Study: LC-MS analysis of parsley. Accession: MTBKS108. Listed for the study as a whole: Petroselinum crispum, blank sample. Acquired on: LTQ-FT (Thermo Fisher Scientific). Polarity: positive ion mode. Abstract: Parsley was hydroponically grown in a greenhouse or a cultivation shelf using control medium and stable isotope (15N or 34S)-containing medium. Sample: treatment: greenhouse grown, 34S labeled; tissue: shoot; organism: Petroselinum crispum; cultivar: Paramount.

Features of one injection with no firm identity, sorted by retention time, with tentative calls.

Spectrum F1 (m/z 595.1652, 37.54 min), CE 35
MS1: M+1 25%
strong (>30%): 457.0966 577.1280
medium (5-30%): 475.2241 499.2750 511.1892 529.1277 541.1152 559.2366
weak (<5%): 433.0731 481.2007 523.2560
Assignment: Composition C27H31O15+; not identified further. A better scan would help confirm this. Some main peaks are unassigned, so the spectrum may be mixed.

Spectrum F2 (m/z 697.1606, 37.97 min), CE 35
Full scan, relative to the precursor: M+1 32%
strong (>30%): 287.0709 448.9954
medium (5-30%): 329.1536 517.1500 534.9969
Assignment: Ion C30H33O19+, likely [M+H]+ of C30H32O19; structure open. A better scan would help confirm this. Estimated probability 0.72.
Possible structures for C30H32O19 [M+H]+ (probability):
  Kaempferol 3-(6''-malonylglucoside)-7-glucoside, O=C(O)CC(=O)OCC1OC(Oc2c(-c3ccc(O)cc3)oc3cc(OC4OC(CO)C(O)C(O)C4O)cc(O)c3c2=O)C(O)C(O)C1O 0.13
  other 0.87
Peak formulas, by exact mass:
  287.0709 C19H11O3+
  329.1536 C23H21O2+
  517.1500 C29H25O9+

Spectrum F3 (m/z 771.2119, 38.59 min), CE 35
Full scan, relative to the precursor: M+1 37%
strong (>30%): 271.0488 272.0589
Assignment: Tentative composition C37H39O18+. A better scan would help confirm this. Some main peaks are unassigned, so the spectrum may be mixed.

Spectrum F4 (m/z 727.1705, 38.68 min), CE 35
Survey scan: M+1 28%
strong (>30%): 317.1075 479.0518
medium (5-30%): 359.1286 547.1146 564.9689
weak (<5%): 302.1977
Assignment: Ion C31H35O20+, likely [M+H]+ of C31H34O20; structure open. Likely class: Flavonoids. A better scan would help confirm this. Estimated probability 0.91.
Possible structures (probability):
  COc1cc(-c2oc3cc(OC4OC(CO)C(O)C(O)C4O)cc(O)c3c(=O)c2OC2OC(COC(=O)CC(=O)O)C(O)C(O)C2O)ccc1O as [M+H]+ (in silico) 0.08
  COc1cc(-c2[o+]c3cc(O)cc(OC4OC(COC(=O)CC(=O)O)C(O)C(O)C4O)c3cc2OC2OC(CO)C(O)C(O)C2O)cc(O)c1O as [M]+ 0.04
  other 0.88
Peak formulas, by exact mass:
  317.1075 C10H21O11+
  359.1286 C23H19O4+
  479.0518 C13H19O19+
  547.1146 C18H27O19+

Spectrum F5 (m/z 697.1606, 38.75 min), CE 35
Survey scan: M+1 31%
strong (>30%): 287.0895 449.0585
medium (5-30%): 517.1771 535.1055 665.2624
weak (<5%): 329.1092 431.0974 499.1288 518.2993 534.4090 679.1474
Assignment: Tentative composition C30H33O19+. A better scan would help confirm this.

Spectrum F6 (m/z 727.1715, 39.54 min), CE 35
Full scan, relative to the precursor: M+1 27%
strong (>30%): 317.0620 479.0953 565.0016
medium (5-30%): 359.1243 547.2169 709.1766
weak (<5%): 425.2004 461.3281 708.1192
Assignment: Tentative composition C31H35O20+. A better scan would help confirm this. Some main peaks are unassigned, so the spectrum may be mixed.

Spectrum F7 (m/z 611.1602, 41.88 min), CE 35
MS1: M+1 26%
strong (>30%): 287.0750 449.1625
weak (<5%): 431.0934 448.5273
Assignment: Tentative composition C27H31O16+. A better scan would help confirm this. Estimated probability 0.83.
Peak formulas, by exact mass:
  287.0750 C12H15O8+

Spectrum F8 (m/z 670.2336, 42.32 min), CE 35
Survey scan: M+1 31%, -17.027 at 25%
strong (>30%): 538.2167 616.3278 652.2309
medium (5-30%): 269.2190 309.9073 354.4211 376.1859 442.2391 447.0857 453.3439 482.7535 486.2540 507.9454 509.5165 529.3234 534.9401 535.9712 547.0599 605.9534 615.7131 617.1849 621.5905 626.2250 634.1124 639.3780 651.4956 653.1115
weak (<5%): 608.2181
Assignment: Tentative composition C30H40NO16+. Some main peaks are unassigned, so the spectrum may be mixed.

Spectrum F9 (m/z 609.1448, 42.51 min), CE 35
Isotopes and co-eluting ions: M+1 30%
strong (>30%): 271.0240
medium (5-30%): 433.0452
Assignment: Tentative composition C27H29O16+. Estimated probability 0.75.

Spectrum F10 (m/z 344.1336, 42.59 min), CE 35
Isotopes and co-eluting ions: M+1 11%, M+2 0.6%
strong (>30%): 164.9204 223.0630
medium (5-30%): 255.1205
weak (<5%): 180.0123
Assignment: Composition C15H22NO8+; not identified further. A better scan would help confirm this. Estimated probability 0.97.
Peak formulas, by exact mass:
  223.0630 C14H9NO2+•

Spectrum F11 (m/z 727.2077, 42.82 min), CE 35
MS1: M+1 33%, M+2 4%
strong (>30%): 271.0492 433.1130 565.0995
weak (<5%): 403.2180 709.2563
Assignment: Tentative composition C32H39O19+. A better scan would help confirm this.

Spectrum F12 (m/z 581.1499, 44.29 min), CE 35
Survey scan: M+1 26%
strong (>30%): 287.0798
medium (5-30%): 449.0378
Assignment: Composition C26H29O15+; not identified further. A better scan would help confirm this. Some main peaks are unassigned, so the spectrum may be mixed.

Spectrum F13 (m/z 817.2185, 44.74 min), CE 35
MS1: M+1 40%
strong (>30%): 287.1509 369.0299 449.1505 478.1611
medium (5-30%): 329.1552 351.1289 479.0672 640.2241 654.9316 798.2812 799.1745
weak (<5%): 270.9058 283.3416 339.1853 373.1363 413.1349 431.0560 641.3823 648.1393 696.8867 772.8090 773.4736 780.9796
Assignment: Tentative composition C38H41O20+. A better scan would help confirm this. Estimated probability 0.76.
Peak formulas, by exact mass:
  329.1552 C23H21O2+
  351.1289 C14H23O10+
  369.0299 C11H13O14+
  449.1505 C15H29O15+
  478.1611 C27H26O8+•
  479.0672 C17H19O16+

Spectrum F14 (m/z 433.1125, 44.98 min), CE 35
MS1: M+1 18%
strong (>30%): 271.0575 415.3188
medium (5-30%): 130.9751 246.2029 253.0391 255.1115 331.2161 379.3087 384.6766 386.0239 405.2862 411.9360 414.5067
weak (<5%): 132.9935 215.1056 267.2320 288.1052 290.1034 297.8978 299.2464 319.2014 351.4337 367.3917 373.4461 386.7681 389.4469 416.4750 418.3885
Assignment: Tentative composition C21H21O10+.

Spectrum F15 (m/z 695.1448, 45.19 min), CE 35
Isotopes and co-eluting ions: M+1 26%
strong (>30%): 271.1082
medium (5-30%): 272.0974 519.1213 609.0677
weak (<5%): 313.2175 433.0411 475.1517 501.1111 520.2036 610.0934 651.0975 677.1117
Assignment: Tentative composition C30H31O19+. A better scan would help confirm this. Some main peaks are unassigned, so the spectrum may be mixed.

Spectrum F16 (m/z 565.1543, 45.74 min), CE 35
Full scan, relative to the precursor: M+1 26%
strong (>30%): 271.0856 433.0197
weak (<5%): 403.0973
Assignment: Composition C26H29O14+; not identified further. A better scan would help confirm this. Some main peaks are unassigned, so the spectrum may be mixed.

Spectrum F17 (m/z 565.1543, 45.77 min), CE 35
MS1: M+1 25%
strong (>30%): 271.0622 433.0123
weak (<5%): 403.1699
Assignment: Tentative composition C26H29O14+. A better scan would help confirm this.

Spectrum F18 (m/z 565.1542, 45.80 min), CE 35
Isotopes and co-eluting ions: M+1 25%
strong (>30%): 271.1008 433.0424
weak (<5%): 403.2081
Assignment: Composition C26H29O14+; not identified further. A better scan would help confirm this.

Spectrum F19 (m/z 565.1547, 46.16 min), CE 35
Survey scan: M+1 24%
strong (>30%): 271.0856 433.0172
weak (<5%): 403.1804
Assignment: Composition C26H29O14+; not identified further. A better scan would help confirm this. Some main peaks are unassigned, so the spectrum may be mixed.
